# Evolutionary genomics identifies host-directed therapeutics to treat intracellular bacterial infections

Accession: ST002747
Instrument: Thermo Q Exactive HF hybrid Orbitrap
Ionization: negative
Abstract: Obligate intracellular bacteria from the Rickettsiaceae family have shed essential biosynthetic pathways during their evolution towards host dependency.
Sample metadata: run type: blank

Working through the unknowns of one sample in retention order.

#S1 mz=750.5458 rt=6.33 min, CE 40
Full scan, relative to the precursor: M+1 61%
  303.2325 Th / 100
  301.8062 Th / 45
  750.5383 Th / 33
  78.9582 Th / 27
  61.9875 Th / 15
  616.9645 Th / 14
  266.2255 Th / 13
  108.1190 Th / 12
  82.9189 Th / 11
The ion is C43H77NO7P-. Likely class: Glycerophospholipids. A better scan would help confirm this. (p = 0.98).
Assigned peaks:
- 750.5383: C43H77NO7P- (precursor)
- 303.2325: C20H31O2-
- 78.9582: O3P-

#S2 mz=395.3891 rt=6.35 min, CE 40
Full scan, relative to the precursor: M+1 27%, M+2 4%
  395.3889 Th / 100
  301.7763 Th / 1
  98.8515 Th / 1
Ion formula probably C26H51O2-. Possibly formed in the source.

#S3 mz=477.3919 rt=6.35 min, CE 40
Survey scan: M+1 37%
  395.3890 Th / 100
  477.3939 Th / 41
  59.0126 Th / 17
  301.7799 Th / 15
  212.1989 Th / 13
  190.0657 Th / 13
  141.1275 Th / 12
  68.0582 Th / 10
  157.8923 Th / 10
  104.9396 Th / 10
Not annotated.
